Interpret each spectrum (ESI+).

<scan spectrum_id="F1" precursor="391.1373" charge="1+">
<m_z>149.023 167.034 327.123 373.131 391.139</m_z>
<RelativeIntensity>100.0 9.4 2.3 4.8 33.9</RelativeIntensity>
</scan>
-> Tentative formulas, best first: C18H24NaO8+ (64% of fragment height). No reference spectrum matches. Observed at 3.9 min.

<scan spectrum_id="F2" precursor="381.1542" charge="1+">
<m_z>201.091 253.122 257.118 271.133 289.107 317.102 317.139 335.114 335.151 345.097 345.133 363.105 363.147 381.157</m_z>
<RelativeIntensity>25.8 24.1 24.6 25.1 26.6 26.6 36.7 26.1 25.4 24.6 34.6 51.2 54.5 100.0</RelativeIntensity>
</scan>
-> C19H25O8+; most likely C19H24O8 as [M+H]+. No structure assigned. Estimated probability 0.96. Observed at 4.0 min.
Annotated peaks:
- 201.091 C13H13O2+
- 253.122 C17H17O2+
- 257.118 C16H17O3+
- 271.133 C17H19O3+
- 289.107 C16H17O5+
- 317.102 C17H17O6+
- 317.139 C18H21O5+
- 335.114 C17H19O7+
- 345.133 C19H21O6+
- 381.157 C19H25O8+ (precursor)

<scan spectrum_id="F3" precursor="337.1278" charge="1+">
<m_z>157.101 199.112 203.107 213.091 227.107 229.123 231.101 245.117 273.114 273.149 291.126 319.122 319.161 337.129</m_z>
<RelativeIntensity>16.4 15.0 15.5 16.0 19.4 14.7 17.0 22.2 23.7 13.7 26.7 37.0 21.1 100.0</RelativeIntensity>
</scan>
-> Composition C17H21O7+; not identified further. Estimated probability 0.98. Observed at 4.0 min.
Annotated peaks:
- 157.101 C12H13+
- 199.112 C14H15O+
- 203.107 C13H15O2+
- 213.091 C14H13O2+
- 227.107 C15H15O2+
- 229.123 C15H17O2+
- 245.117 C15H17O3+
- 337.129 C17H21O7+ (precursor)

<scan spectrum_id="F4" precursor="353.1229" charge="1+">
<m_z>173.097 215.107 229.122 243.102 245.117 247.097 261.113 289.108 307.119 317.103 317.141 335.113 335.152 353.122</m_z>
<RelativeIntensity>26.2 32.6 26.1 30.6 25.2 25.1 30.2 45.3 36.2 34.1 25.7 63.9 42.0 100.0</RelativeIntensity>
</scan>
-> Reads as calcium adduct ion (CaC15H25N2O3S+). Estimated probability 0.66. Observed at 4.0 min.

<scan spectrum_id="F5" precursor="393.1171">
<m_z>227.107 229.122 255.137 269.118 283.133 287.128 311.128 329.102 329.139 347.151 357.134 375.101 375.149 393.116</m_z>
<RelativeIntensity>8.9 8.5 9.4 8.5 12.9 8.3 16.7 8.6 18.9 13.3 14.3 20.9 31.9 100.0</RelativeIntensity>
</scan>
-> Neutral losses: CH2O2 + H2O to 329.102. No confident formula. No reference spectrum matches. Observed at 4.0 min.

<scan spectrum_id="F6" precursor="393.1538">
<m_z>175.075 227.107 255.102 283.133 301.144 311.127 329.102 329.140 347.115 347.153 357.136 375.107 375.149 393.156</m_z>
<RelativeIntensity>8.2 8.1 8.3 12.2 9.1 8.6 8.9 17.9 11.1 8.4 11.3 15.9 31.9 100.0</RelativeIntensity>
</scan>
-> C20H25O8+; most likely C20H24O8 as [M+H]+. No structure assigned. Estimated probability 0.88. Observed at 4.0 min.
Annotated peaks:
- 175.075 C11H11O2+
- 227.107 C15H15O2+
- 255.102 C16H15O3+
- 283.133 C18H19O3+
- 301.144 C18H21O4+
- 329.102 C18H17O6+
- 393.156 C20H25O8+ (precursor)

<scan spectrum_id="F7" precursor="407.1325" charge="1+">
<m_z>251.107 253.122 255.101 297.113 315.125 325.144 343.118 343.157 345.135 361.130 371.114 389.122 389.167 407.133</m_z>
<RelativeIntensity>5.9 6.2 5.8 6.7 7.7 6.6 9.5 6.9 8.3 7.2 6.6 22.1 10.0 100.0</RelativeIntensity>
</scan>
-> Tentative composition C20H23O9+. A better scan would help confirm this. Observed at 4.0 min.

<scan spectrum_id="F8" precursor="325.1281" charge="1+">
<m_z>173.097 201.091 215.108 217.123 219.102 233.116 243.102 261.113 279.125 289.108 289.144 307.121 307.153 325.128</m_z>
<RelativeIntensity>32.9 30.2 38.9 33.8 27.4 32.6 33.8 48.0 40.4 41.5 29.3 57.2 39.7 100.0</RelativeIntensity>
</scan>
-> C16H21O7+; most likely C16H20O7 as [M+H]+. No structure assigned. Estimated probability 0.84. Observed at 4.1 min.
Annotated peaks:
- 173.097 C12H13O+
- 201.091 C13H13O2+
- 215.108 C14H15O2+
- 217.123 C14H17O2+
- 219.102 C13H15O3+
- 243.102 C15H15O3+
- 289.108 C16H17O5+
- 325.128 C16H21O7+ (precursor)

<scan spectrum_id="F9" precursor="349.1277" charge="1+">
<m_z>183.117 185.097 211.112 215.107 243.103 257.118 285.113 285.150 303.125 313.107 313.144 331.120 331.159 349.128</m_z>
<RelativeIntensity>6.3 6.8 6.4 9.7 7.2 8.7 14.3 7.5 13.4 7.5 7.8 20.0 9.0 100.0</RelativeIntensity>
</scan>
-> C18H21O7+; most likely C18H20O7 as [M+H]+. No structure assigned. Estimated probability 0.78. Observed at 4.1 min.
Annotated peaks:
- 183.117 C14H15+
- 185.097 C13H13O+
- 211.112 C15H15O+
- 215.107 C14H15O2+
- 243.103 C15H15O3+
- 257.118 C16H17O3+
- 285.113 C17H17O4+
- 313.107 C18H17O5+
- 349.128 C18H21O7+ (precursor)

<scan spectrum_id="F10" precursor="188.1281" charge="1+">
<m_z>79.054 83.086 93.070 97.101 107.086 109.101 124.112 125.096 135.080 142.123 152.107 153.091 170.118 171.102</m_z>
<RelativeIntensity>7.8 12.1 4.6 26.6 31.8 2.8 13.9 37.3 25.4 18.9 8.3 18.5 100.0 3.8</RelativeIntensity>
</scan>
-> Tentatively 9-amino-9-oxononanoic acid, NC(=O)CCCCCCCC(=O)O (C9H17NO3, [M+H]+). Estimated probability 0.53. Observed at 4.1 min.
Annotated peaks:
- 79.054 C6H7+
- 83.086 C6H11+
- 93.070 C7H9+
- 97.101 C7H13+
- 107.086 C8H11+
- 124.112 C8H14N+
- 125.096 C8H13O+
- 135.080 C9H11O+
- 142.123 C8H16NO+
- 152.107 C9H14NO+
- 153.091 C9H13O2+
- 170.118 C9H16NO2+
Structure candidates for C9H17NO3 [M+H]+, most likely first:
- 9-amino-9-oxononanoic acid, NC(=O)CCCCCCCC(=O)O (0.53)
- 8-amino-7-oxononanoic acid, CC(N)C(=O)CCCCCC(=O)O (0.07)
- 8-amino-2-methyl-8-oxooctanoic acid, CC(CCCCCC(N)=O)C(=O)O (0.05)
- other (0.35)

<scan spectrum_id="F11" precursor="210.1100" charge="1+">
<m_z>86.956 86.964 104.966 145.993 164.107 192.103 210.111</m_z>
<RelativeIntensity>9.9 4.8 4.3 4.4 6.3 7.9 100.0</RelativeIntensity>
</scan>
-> Composition C9H17NNaO3+; not identified further. This ion alone may not settle the call. Observed at 4.2 min.

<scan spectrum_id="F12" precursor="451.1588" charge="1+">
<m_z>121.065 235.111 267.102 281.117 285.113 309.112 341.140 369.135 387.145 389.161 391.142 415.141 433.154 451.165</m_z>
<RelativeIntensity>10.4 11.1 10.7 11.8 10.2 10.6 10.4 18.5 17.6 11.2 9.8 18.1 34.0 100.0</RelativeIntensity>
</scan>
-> Small ions: 121.065 C8H9O+. No confident formula. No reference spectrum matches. Observed at 4.2 min.

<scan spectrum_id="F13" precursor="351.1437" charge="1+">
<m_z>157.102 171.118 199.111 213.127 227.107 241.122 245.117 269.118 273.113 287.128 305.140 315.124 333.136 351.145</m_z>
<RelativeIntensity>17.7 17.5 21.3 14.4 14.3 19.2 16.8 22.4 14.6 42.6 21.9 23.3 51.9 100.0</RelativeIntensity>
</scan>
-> C18H23O7+; most likely C18H22O7 as [M+H]+. No structure assigned. Estimated probability 0.92. Observed at 4.3 min.
Annotated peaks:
- 157.102 C12H13+
- 171.118 C13H15+
- 199.111 C14H15O+
- 213.127 C15H17O+
- 227.107 C15H15O2+
- 241.122 C16H17O2+
- 245.117 C15H17O3+
- 269.118 C17H17O3+
- 273.113 C16H17O4+
- 287.128 C17H19O4+
- 315.124 C18H19O5+
- 351.145 C18H23O7+ (precursor)
Structure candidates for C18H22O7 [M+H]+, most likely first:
- CCc1oc(=O)cc2c1CC1OC(=O)C3(C)C(O)C(O)C(O)C2(C)C13 (0.08)
- CC(C)c1oc(=O)cc2c1C(O)C1OC(=O)C3CC(O)C(O)C2(C)C31 (0.03)
- other (0.89)

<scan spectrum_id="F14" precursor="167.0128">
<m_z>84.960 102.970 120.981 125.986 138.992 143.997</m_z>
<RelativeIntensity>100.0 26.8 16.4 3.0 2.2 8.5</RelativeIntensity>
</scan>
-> Likely inorganic or metal-containing ion. Estimated probability 0.80. Observed at 4.3 min.

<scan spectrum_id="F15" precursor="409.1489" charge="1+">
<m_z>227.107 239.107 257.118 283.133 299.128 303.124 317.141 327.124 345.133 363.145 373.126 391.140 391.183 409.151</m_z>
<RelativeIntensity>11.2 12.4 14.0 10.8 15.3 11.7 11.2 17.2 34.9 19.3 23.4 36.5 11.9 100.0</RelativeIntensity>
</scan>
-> Composition C20H25O9+; not identified further. Estimated probability 1.00. Observed at 4.3 min.
Annotated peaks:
- 227.107 C15H15O2+
- 239.107 C16H15O2+
- 283.133 C18H19O3+
- 299.128 C18H19O4+
- 303.124 C17H19O5+
- 327.124 C19H19O5+
- 345.133 C19H21O6+
- 363.145 C19H23O7+
- 409.151 C20H25O9+ (precursor)

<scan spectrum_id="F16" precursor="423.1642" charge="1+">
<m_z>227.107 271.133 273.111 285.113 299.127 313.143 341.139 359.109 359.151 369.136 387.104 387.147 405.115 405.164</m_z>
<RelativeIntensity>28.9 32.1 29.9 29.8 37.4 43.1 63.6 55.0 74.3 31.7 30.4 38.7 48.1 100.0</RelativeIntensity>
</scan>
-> C21H27O9+; most likely C21H26O9 as [M+H]+. No structure assigned. Estimated probability 0.77. Observed at 4.4 min.
Annotated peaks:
- 227.107 C15H15O2+
- 271.133 C17H19O3+
- 285.113 C17H17O4+
- 313.143 C19H21O4+
- 341.139 C20H21O5+

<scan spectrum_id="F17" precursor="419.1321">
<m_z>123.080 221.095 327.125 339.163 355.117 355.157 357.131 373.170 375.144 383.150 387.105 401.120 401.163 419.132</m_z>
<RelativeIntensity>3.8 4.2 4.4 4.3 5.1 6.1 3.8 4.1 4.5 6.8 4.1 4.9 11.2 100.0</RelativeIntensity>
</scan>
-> Tentative composition C19H24NaO9+. This ion alone may not settle the call. Observed at 4.4 min.

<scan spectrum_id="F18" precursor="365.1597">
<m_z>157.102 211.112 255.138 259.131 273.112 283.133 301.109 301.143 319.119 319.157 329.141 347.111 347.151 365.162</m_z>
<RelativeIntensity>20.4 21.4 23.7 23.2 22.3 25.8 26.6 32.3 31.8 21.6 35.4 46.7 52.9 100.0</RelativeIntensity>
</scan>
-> C19H25O7+; most likely C19H24O7 as [M+H]+. No structure assigned. Estimated probability 0.90. Observed at 4.4 min.
Annotated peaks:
- 157.102 C12H13+
- 211.112 C15H15O+
- 255.138 C17H19O2+
- 273.112 C16H17O4+
- 283.133 C18H19O3+
- 301.143 C18H21O4+
- 365.162 C19H25O7+ (precursor)

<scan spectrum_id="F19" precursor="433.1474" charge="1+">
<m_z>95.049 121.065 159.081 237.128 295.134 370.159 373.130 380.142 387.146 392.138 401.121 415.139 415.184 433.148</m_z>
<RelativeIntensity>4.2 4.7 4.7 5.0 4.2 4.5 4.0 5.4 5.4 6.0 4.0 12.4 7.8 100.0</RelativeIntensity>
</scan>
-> Tentative composition C20H26NaO9+. This ion alone may not settle the call. Estimated probability 0.73. Observed at 4.4 min.
Annotated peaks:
- 95.049 C6H7O+
- 121.065 C8H9O+
- 159.081 C11H11O+
- 237.128 C17H17O+
- 295.134 C19H19O3+
- 401.121 C19H22NaO8+
- 433.148 C20H26NaO9+ (precursor)

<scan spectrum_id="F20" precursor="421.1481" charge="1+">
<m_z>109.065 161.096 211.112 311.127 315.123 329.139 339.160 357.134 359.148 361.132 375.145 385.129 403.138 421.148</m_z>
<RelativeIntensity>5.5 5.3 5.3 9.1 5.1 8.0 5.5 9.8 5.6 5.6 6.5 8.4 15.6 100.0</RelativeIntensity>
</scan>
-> Tentative composition C21H25O9+. A better scan would help confirm this. Estimated probability 0.86. Observed at 4.5 min.
Annotated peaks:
- 109.065 C7H9O+
- 161.096 C11H13O+
- 211.112 C15H15O+
- 311.127 C19H19O4+
- 315.123 C18H19O5+
- 329.139 C19H21O5+
- 357.134 C20H21O6+
- 359.148 C20H23O6+
- 385.129 C21H21O7+
- 421.148 C21H25O9+ (precursor)

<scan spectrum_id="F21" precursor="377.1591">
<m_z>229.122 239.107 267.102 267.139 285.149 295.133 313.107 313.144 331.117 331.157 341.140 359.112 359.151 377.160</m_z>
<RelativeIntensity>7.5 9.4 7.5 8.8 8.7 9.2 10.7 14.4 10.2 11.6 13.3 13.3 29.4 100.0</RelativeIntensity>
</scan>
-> C20H25O7+; most likely C20H24O7 as [M+H]+. No structure assigned. Estimated probability 0.73. Observed at 4.5 min.
Annotated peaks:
- 229.122 C15H17O2+
- 239.107 C16H15O2+
- 267.102 C17H15O3+
- 285.149 C18H21O3+
- 295.133 C19H19O3+
- 313.107 C18H17O5+
- 313.144 C19H21O4+
- 331.117 C18H19O6+
- 377.160 C20H25O7+ (precursor)

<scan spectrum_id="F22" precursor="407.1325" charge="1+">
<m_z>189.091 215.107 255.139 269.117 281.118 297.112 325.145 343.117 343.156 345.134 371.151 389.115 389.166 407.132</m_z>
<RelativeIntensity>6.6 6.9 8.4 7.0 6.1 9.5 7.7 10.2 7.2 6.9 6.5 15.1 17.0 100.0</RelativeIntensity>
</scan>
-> Reads as calcium adduct ion (CaC18H27N2O4S+). Estimated probability 0.73. Observed at 4.5 min.

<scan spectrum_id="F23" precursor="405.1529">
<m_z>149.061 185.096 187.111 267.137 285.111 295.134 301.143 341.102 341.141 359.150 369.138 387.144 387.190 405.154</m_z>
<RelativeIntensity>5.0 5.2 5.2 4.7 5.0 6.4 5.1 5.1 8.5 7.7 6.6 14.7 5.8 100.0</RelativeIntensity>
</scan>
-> Neutral losses: H2O to 387.144. No confident formula. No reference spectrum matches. Observed at 4.5 min.

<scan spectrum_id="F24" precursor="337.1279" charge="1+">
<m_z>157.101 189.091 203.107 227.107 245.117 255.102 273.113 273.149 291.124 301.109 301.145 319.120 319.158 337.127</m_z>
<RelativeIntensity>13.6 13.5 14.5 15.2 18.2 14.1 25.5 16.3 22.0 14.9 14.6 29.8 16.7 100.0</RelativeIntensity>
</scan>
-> Composition C17H21O7+; not identified further. Estimated probability 0.98. Observed at 4.5 min.
Annotated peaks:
- 157.101 C12H13+
- 189.091 C12H13O2+
- 203.107 C13H15O2+
- 227.107 C15H15O2+
- 245.117 C15H17O3+
- 255.102 C16H15O3+
- 273.113 C16H17O4+
- 291.124 C16H19O5+
- 337.127 C17H21O7+ (precursor)

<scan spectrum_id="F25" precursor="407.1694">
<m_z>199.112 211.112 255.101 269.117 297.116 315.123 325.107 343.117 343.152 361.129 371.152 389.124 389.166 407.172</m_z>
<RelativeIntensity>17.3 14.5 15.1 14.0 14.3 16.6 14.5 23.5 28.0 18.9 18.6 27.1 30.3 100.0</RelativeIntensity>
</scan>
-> C21H27O8+; most likely C21H26O8 as [M+H]+. No structure assigned. A better scan would help confirm this. Estimated probability 0.85. Observed at 4.5 min.
Annotated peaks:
- 199.112 C14H15O+
- 211.112 C15H15O+
- 255.101 C16H15O3+
- 269.117 C17H17O3+
- 315.123 C18H19O5+
- 325.107 C19H17O5+
- 343.117 C19H19O6+
- 361.129 C19H21O7+
- 407.172 C21H27O8+ (precursor)

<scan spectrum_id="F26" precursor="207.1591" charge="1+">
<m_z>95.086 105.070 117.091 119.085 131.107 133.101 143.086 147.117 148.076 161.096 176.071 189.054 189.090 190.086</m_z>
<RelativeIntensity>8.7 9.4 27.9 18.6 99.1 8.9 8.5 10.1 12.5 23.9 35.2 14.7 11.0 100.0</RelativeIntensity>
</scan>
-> C10H23O4+; most likely C10H22O4 as [M+H]+. No structure assigned. Observed at 4.6 min.

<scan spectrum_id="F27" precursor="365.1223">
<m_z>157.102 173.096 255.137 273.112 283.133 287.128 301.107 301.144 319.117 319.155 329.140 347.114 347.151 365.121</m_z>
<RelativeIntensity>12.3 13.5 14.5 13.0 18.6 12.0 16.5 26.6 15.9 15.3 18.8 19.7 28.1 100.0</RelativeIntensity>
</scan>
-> Neutral losses: CH2O2 to 319.117, CH2O2 + H2O to 301.107. Small ions: 157.102 C12H13+. No confident formula. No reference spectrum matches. Observed at 4.7 min.

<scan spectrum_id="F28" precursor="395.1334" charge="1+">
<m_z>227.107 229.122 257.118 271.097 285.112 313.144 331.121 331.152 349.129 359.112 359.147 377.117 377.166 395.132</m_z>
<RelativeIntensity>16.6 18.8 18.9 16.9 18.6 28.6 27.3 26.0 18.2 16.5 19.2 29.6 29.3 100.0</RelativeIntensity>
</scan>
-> C19H23O9+; most likely C19H22O9 as [M+H]+. No structure assigned. A better scan would help confirm this. Estimated probability 0.88. Observed at 4.7 min.
Annotated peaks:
- 227.107 C15H15O2+
- 229.122 C15H17O2+
- 257.118 C16H17O3+
- 271.097 C16H15O4+
- 285.112 C17H17O4+
- 349.129 C18H21O7+
- 395.132 C19H23O9+ (precursor)

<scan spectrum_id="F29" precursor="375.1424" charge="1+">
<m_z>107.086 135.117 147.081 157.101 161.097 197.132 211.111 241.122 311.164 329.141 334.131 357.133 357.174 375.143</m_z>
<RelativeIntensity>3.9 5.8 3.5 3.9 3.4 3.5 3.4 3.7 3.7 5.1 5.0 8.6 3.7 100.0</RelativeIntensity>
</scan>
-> Tentative composition C20H23O7+. A better scan would help confirm this. Estimated probability 0.70. Observed at 4.7 min.
Annotated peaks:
- 107.086 C8H11+
- 135.117 C10H15+
- 147.081 C10H11O+
- 157.101 C12H13+
- 161.097 C11H13O+
- 197.132 C15H17+
- 211.111 C15H15O+
- 241.122 C16H17O2+
- 357.133 C20H21O6+
- 375.143 C20H23O7+ (precursor)

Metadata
Source given for the study: environmental samples
Acquired on: Q Exactive
Study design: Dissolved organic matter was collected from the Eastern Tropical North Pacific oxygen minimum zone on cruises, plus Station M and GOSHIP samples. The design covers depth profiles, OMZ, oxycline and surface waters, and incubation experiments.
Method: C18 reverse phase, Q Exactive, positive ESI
Extract: solid phase extraction (PPL), methanol
Material: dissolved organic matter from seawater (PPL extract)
Data set: Lab ETNP 2017 and 2018
